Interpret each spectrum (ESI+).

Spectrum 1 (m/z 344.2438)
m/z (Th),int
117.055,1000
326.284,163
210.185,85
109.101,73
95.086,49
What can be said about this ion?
Tentative composition C18H34NO5+. Estimated probability 0.77. Elutes at 560 s.
Peak formulas, by exact mass: 95.086 = C7H11+; 109.101 = C8H13+; 117.055 = C5H9O3+; 210.185 = C13H24NO+

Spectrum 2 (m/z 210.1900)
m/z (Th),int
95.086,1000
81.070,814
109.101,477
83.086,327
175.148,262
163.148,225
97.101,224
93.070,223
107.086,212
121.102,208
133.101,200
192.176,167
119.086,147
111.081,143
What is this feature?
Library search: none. No formula scored well. Elutes at 561 s.

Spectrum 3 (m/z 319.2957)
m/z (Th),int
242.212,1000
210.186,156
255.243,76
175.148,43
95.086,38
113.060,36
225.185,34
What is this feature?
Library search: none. Candidate ion formulas, none certain: C17H39N2O3+ 0.28. Elutes at 561 s.

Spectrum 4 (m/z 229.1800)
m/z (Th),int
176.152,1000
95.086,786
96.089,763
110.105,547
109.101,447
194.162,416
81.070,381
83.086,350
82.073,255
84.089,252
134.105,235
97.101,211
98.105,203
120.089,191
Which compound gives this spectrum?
Likely formula C13H24O3 ([M+H]+, ion C13H25O3+). Some main peaks are unassigned, so the spectrum may be mixed. Elutes at 561 s.

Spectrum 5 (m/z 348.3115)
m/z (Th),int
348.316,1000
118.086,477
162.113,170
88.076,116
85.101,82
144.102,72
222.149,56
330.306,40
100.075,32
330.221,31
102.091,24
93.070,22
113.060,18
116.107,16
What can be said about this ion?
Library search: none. Candidate ion formulas, none certain: C19H42NO4+ 0.73. Assuming C19H42NO4+: peaks explained: 162.113 C7H16NO3+, 93.070 C7H9+, 85.101 C6H13+. Elutes at 565 s.

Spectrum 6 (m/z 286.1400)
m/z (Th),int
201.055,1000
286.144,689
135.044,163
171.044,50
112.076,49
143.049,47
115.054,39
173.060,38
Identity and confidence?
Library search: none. Candidate ion formulas, none certain: C12H20N3O5+ 0.47. Elutes at 566 s.

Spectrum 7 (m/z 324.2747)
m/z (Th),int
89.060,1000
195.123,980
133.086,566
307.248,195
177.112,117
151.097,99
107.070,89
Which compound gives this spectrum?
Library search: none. No formula scored well. Precursor loses NH3 to 307.248. Fragments with one fitting formula: 151.097 C6H15O4+, 107.070 C4H11O3+, 89.060 C4H9O2+. Possible markers: 89.060 (polyethylene glycol unit). Elutes at 572 s.

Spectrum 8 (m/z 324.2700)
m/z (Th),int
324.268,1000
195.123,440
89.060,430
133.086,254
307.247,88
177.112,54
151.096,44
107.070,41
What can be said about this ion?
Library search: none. No formula scored well. Fragments with one fitting formula: 107.070 C4H11O3+, 89.060 C4H9O2+. Possible markers: 89.060 (polyethylene glycol unit). Elutes at 572 s.

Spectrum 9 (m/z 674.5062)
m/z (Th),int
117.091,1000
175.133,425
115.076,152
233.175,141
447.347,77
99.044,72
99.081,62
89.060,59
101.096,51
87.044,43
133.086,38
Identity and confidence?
[M+NH4]+ of C33H68O12, probably PPG (11), CC(O)COC(C)COC(C)COC(C)COC(C)COC(C)COC(C)COC(C)COC(C)COC(C)COC(C)CO. Class: Organooxygen compounds. Estimated probability 0.71. Elutes at 574 s.
Possible structures for C33H68O12 [M+NH4]+ (probability): PPG (11), CC(O)COC(C)COC(C)COC(C)COC(C)COC(C)COC(C)COC(C)COC(C)COC(C)COC(C)CO: 71%; something else: 29%
Peak formulas, by exact mass: 87.044 = C4H7O2+; 89.060 = C4H9O2+ (piece *COC(C)CO); 99.044 = C5H7O2+; 99.081 = C6H11O+; 101.096 = C6H13O+; 115.076 = C6H11O2+; 117.091 = C6H13O2+; 175.133 = C9H19O3+; 233.175 = C12H25O4+

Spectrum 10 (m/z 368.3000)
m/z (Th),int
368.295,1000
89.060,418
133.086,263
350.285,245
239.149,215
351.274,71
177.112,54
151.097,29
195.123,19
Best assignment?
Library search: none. No formula scored well. Precursor loses NH3 to 351.274. Fragments with one fitting formula: 151.097 C6H15O4+, 89.060 C4H9O2+. Possible markers: 89.060 (polyethylene glycol unit). Elutes at 574 s.

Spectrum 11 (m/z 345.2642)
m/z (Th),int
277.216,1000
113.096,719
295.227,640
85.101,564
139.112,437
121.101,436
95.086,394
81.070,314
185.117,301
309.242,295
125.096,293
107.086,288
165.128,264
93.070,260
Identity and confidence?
Tentatively the lipid FA 18:1;O3 methyl ester (C19H36O5, [M+H]+). Estimated probability 0.54. Elutes at 577 s.
Peak formulas, by exact mass: 81.070 = C6H9+; 85.101 = C6H13+; 93.070 = C7H9+; 95.086 = C7H11+; 107.086 = C8H11+; 113.096 = C7H13O+; 121.101 = C9H13+; 125.096 = C8H13O+; 139.112 = C9H15O+; 165.128 = C11H17O+; 185.117 = C10H17O3+; 277.216 = C18H29O2+ loss of CH8O3; 295.227 = C18H31O3+ loss of CH6O2; 309.242 = C19H33O3+ loss of 2 H2O

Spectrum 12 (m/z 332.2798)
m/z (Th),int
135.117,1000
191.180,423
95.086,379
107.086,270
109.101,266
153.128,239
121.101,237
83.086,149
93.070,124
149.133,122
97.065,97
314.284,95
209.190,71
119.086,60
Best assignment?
Likely formula C18H34O4 ([M+NH4]+, ion C18H38NO4+). Estimated probability 0.89. Elutes at 580 s.
Possible structures for C18H34O4 [M+NH4]+ (probability): CC(C)CC(C)(C#CC(C)(CC(C)C)OCCO)OCCO: 29%; something else: 71%
Peak formulas, by exact mass: 83.086 = C6H11+; 93.070 = C7H9+; 95.086 = C7H11+; 97.065 = C6H9O+; 107.086 = C8H11+; 109.101 = C8H13+; 119.086 = C9H11+; 121.101 = C9H13+; 135.117 = C10H15+; 149.133 = C11H17+; 153.128 = C10H17O+

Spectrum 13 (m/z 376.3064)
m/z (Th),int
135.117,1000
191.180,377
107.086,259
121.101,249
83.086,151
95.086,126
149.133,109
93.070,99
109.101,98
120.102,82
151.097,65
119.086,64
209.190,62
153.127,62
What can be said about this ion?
Likely formula C20H38O5 ([M+NH4]+, ion C20H42NO5+). Estimated probability 0.88. Elutes at 584 s.
Peak formulas, by exact mass: 83.086 = C6H11+; 93.070 = C7H9+; 95.086 = C7H11+; 107.086 = C8H11+; 109.101 = C8H13+; 119.086 = C9H11+; 121.101 = C9H13+; 135.117 = C10H15+; 149.133 = C11H17+; 151.097 = C6H15O4+; 153.127 = C10H17O+; 191.180 = C14H23+

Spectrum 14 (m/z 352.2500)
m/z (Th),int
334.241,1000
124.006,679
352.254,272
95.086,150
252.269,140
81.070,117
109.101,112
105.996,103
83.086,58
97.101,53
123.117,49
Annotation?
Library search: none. No formula scored well. Fragments with one fitting formula: 109.101 C8H13+, 97.101 C7H13+, 95.086 C7H11+, 83.086 C6H11+, 81.070 C6H9+. Elutes at 586 s.

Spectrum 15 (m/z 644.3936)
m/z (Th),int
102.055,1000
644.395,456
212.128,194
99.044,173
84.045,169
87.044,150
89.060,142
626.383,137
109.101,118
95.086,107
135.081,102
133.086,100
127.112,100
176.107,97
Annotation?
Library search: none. Candidate ion formulas, none certain: C32H58N3O8S+ 0.17. Precursor loses H2O to 626.383. Fragments with one fitting formula: 135.081 C9H11O+, 127.112 C8H15O+, 109.101 C8H13+, 102.055 C4H8NO2+, 99.044 C5H7O2+, 95.086 C7H11+, 89.060 C4H9O2+, 87.044 C4H7O2+, 84.045 C4H6NO+. Possible markers: 84.045 (glutamate or glutamine fragment). Elutes at 589 s.

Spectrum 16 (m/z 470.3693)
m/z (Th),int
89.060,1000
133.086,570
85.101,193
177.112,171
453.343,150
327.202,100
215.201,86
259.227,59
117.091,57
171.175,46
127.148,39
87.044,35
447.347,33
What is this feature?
[M+NH4]+ of C23H48O8; best candidate, uncertain: CCCCCCCCCOCCOCCOCCOCCOCCOCCOCCO. Estimated probability 0.62. Elutes at 601 s.
Possible structures for C23H48O8 [M+NH4]+ (probability): CCCCCCCCCOCCOCCOCCOCCOCCOCCOCCO: 62%; something else: 38%
Peak formulas, by exact mass: 85.101 = C6H13+; 89.060 = C4H9O2+; 117.091 = C6H13O2+; 171.175 = C11H23O+; 215.201 = C13H27O2+; 327.202 = C14H31O8+; 453.343 = C23H49O8+ loss of NH3

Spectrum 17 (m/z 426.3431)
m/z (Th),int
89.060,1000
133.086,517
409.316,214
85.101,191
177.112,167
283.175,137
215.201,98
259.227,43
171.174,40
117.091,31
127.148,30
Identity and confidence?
[M+NH4]+ of C21H44O7; best candidate, uncertain: CCCCCCCCCOCCOCCOCCOCCOCCOCCO. Estimated probability 0.66. Elutes at 601 s.
Possible structures for C21H44O7 [M+NH4]+ (probability): CCCCCCCCCOCCOCCOCCOCCOCCOCCO: 66%; something else: 34%
Peak formulas, by exact mass: 85.101 = C6H13+; 89.060 = C4H9O2+; 215.201 = C13H27O2+; 283.175 = C12H27O7+; 409.316 = C21H45O7+ loss of NH3

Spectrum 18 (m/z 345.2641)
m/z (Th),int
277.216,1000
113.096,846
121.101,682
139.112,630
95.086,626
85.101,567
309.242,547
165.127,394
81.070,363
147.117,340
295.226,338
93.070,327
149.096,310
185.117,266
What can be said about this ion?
Tentatively the lipid FA 18:1;O3 methyl ester (C19H36O5, [M+H]+). Estimated probability 0.54. Elutes at 604 s.
Peak formulas, by exact mass: 81.070 = C6H9+; 85.101 = C6H13+; 93.070 = C7H9+; 95.086 = C7H11+; 113.096 = C7H13O+; 121.101 = C9H13+; 139.112 = C9H15O+; 147.117 = C11H15+; 149.096 = C10H13O+; 165.127 = C11H17O+; 185.117 = C10H17O3+; 277.216 = C18H29O2+ loss of CH8O3; 295.226 = C18H31O3+ loss of CH6O2; 309.242 = C19H33O3+ loss of 2 H2O

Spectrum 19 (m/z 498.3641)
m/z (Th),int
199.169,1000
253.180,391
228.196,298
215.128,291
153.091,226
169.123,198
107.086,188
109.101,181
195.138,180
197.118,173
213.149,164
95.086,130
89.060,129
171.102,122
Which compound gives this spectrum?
Tentative composition C24H52NO9+. This ion alone may not settle the call. Estimated probability 0.70. Elutes at 605 s.
Peak formulas, by exact mass: 89.060 = C4H9O2+; 95.086 = C7H11+; 107.086 = C8H11+; 109.101 = C8H13+; 153.091 = C9H13O2+; 169.123 = C10H17O2+; 171.102 = C9H15O3+; 195.138 = C12H19O2+; 197.118 = C11H17O3+; 199.169 = C12H23O2+; 213.149 = C12H21O3+; 215.128 = C11H19O4+; 228.196 = C13H26NO2+; 253.180 = C15H25O3+

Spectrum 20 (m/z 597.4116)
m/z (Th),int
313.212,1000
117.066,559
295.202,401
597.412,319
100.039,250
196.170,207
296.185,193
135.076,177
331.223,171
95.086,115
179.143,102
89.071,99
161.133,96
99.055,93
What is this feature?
Likely formula C32H56N2O8 ([M+H]+, ion C32H57N2O8+). Estimated probability 0.86. Elutes at 605 s.
Peak formulas, by exact mass: 89.071 = C3H9N2O+; 95.086 = C7H11+; 99.055 = C4H7N2O+; 100.039 = C4H6NO2+; 117.066 = C4H9N2O2+; 135.076 = C4H11N2O3+; 161.133 = C12H17+; 179.143 = C12H19O+; 196.170 = C12H22NO+; 295.202 = C16H27N2O3+; 296.185 = C16H26NO4+; 313.212 = C16H29N2O4+; 331.223 = C16H31N2O5+; 597.412 = C32H57N2O8+ (precursor)

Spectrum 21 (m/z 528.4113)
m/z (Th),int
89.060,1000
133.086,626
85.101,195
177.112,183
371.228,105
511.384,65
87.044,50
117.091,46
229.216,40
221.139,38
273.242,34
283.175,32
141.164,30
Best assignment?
Tentatively CCCCCCCCCCOCCOCCOCCOCCOCCOCCOCCOCCO or a related isomer (C26H54O9, [M+NH4]+). Estimated probability 0.70. Elutes at 618 s.
Possible structures for C26H54O9 [M+NH4]+ (probability): CCCCCCCCCCOCCOCCOCCOCCOCCOCCOCCOCCO: 70%; something else: 30%
Peak formulas, by exact mass: 85.101 = C6H13+; 87.044 = C4H7O2+; 89.060 = C4H9O2+; 117.091 = C6H13O2+; 229.216 = C14H29O2+; 371.228 = C16H35O9+; 511.384 = C26H55O9+ loss of NH3

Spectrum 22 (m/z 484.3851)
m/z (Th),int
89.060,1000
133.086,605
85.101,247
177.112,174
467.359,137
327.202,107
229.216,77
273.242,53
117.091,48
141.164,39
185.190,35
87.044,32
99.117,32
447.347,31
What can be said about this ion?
Tentatively CCCCCCCCCCOCCOCCOCCOCCOCCOCCOCCO or a related isomer (C24H50O8, [M+NH4]+). Estimated probability 0.66. Elutes at 620 s.
Possible structures for C24H50O8 [M+NH4]+ (probability): CCCCCCCCCCOCCOCCOCCOCCOCCOCCOCCO: 66%; something else: 34%
Peak formulas, by exact mass: 85.101 = C6H13+; 89.060 = C4H9O2+; 117.091 = C6H13O2+; 229.216 = C14H29O2+; 327.202 = C14H31O8+; 467.359 = C24H51O8+ loss of NH3

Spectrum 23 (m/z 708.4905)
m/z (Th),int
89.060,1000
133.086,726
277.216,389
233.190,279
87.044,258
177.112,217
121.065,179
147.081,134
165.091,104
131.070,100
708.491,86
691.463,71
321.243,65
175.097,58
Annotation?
[M+NH4]+ of C36H66O12; best candidate, uncertain: Octoxynol-11, CC(C)(C)CC(C)(C)c1ccc(OCCOCCOCCOCCOCCOCCOCCOCCOCCOCCOCCO)cc1. Estimated probability 0.58. Elutes at 620 s.
Possible structures for C36H66O12 [M+NH4]+ (probability): Octoxynol-11, CC(C)(C)CC(C)(C)c1ccc(OCCOCCOCCOCCOCCOCCOCCOCCOCCOCCOCCO)cc1: 58%; CCCCCCCCc1ccc(OCCOCCOCCOCCOCCOCCOCCOCCOCCOCCOCCO)cc1: 8%; something else: 34%
Peak formulas, by exact mass: 87.044 = C4H7O2+; 89.060 = C4H9O2+; 121.065 = C8H9O+; 131.070 = C6H11O3+; 147.081 = C10H11O+; 165.091 = C10H13O2+; 175.097 = C8H15O4+; 233.190 = C16H25O+; 277.216 = C18H29O2+; 321.243 = C20H33O3+; 691.463 = C36H67O12+ loss of NH3; 708.491 = C36H70NO12+ (precursor)

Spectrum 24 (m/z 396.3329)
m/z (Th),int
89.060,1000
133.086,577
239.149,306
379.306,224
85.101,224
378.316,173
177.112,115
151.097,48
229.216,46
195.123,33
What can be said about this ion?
Tentatively 2-[2-[2-[2-(2-decoxyethoxy)ethoxy]ethoxy]ethoxy]ethanol, CCCCCCCCCCOCCOCCOCCOCCOCCO or a related isomer (C20H42O6, [M+NH4]+). Estimated probability 0.51. Elutes at 620 s.
Possible structures for C20H42O6 [M+NH4]+ (probability): 2-[2-[2-[2-(2-decoxyethoxy)ethoxy]ethoxy]ethoxy]ethanol, CCCCCCCCCCOCCOCCOCCOCCOCCO: 51%; CCCCC(C)CCCCOCCOCCOCCOCCOCCO: 6%; CCCCCCC(C)CCOCCOCCOCCOCCOCCO: 5%; CC(C)CCCCCCCOCCOCCOCCOCCOCCO: 4%; CCCCCC(C)CCCOCCOCCOCCOCCOCCO: 4%; something else: 30%
Peak formulas, by exact mass: 85.101 = C6H13+; 89.060 = C4H9O2+; 151.097 = C6H15O4+; 239.149 = C10H23O6+; 379.306 = C20H43O6+ loss of NH3

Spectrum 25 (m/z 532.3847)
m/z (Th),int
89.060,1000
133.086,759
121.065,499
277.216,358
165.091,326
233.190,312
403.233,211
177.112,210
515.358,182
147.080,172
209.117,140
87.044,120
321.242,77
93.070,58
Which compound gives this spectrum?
[M+NH4]+ of C28H50O8, probably CC(C)(C)CC(C)(C)c1ccc(OCCOCCOCCOCCOCCOCCOCCO)cc1. Estimated probability 0.78. Elutes at 622 s.
Possible structures for C28H50O8 [M+NH4]+ (probability): CC(C)(C)CC(C)(C)c1ccc(OCCOCCOCCOCCOCCOCCOCCO)cc1: 78%; something else: 22%
Peak formulas, by exact mass: 87.044 = C4H7O2+; 93.070 = C7H9+; 121.065 = C8H9O+; 147.080 = C10H11O+; 165.091 = C10H13O2+; 209.117 = C12H17O3+; 233.190 = C16H25O+ (piece *CCOc1ccc(C(C)(C)CC(C)(C)C)cc1); 277.216 = C18H29O2+ (piece *CCOCCOc1ccc(C(C)(C)CC(C)(C)C)cc1); 403.233 = C20H35O8+ (piece *c1ccc(OCCOCCOCCOCCOCCOCCOCCO)cc1); 515.358 = C28H51O8+ loss of NH3

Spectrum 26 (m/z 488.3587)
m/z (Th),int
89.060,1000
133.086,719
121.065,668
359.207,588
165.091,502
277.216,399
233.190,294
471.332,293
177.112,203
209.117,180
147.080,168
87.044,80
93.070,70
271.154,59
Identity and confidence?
[M+NH4]+ of C26H46O7, probably CC(C)(C)CC(C)(C)c1ccc(OCCOCCOCCOCCOCCOCCO)cc1. Class: Benzene and substituted derivatives. Estimated probability 0.78. Elutes at 624 s.
Possible structures for C26H46O7 [M+NH4]+ (probability): CC(C)(C)CC(C)(C)c1ccc(OCCOCCOCCOCCOCCOCCO)cc1: 78%; something else: 22%
Peak formulas, by exact mass: 87.044 = C4H7O2+; 93.070 = C7H9+; 121.065 = C8H9O+; 147.080 = C10H11O+; 165.091 = C10H13O2+; 209.117 = C12H17O3+; 233.190 = C16H25O+ (piece *CCOc1ccc(C(C)(C)CC(C)(C)C)cc1); 271.154 = C14H23O5+; 359.207 = C18H31O7+ (piece *c1ccc(OCCOCCOCCOCCOCCOCCO)cc1); 471.332 = C26H47O7+ loss of NH3

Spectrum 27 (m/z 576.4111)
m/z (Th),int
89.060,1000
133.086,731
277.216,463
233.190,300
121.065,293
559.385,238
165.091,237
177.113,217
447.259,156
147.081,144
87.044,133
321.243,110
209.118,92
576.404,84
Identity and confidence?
[M+NH4]+ of C30H54O9; best candidate, uncertain: Anapoe-X-114, CC(C)(C)CC(C)(C)c1ccc(OCCOCCOCCOCCOCCOCCOCCOCCO)cc1. Estimated probability 0.53. Elutes at 624 s.
Possible structures for C30H54O9 [M+NH4]+ (probability): Anapoe-X-114, CC(C)(C)CC(C)(C)c1ccc(OCCOCCOCCOCCOCCOCCOCCOCCO)cc1: 53%; CCCCCCCCc1ccc(OCCOCCOCCOCCOCCOCCOCCOCCO)cc1: 11%; something else: 36%
Peak formulas, by exact mass: 87.044 = C4H7O2+; 89.060 = C4H9O2+; 121.065 = C8H9O+; 147.081 = C10H11O+; 165.091 = C10H13O2+; 209.118 = C12H17O3+; 233.190 = C16H25O+; 277.216 = C18H29O2+; 447.259 = C22H39O9+; 559.385 = C30H55O9+ loss of NH3; 576.404 = C30H58NO9+ (precursor)

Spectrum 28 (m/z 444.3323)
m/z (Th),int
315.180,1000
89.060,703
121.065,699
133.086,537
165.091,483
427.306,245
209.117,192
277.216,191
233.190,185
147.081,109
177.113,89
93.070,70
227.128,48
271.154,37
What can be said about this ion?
[M+NH4]+ of C24H42O6, probably CC(C)(C)CC(C)(C)c1ccc(OCCOCCOCCOCCOCCO)cc1. Estimated probability 0.77. Elutes at 625 s.
Possible structures for C24H42O6 [M+NH4]+ (probability): CC(C)(C)CC(C)(C)c1ccc(OCCOCCOCCOCCOCCO)cc1: 77%; something else: 23%
Peak formulas, by exact mass: 93.070 = C7H9+; 121.065 = C8H9O+; 147.081 = C10H11O+; 165.091 = C10H13O2+; 209.117 = C12H17O3+; 227.128 = C12H19O4+; 233.190 = C16H25O+ (piece *CCOc1ccc(C(C)(C)CC(C)(C)C)cc1); 315.180 = C16H27O6+ (piece *c1ccc(OCCOCCOCCOCCOCCO)cc1); 427.306 = C24H43O6+ loss of NH3

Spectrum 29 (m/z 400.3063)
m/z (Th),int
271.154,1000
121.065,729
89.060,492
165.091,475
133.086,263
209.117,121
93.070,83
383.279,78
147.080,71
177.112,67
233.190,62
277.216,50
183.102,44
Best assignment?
[M+NH4]+ of C22H38O5, probably Triton X-45(n=4), CC(C)(C)CC(C)(C)c1ccc(OCCOCCOCCOCCO)cc1. Estimated probability 0.79. Elutes at 625 s.
Possible structures for C22H38O5 [M+NH4]+ (probability): Triton X-45(n=4), CC(C)(C)CC(C)(C)c1ccc(OCCOCCOCCOCCO)cc1: 79%; something else: 21%
Peak formulas, by exact mass: 93.070 = C7H9+; 121.065 = C8H9O+; 147.080 = C10H11O+; 165.091 = C10H13O2+; 183.102 = C10H15O3+; 209.117 = C12H17O3+; 271.154 = C14H23O5+ (piece *c1ccc(OCCOCCOCCOCCO)cc1); 383.279 = C22H39O5+ loss of NH3

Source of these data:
Source given for the study: environmental samples
Instrument: Q Exactive
Extract: solid-phase extraction (PPL)
Material: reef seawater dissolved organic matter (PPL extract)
Setting: coral reef, Moorea
Data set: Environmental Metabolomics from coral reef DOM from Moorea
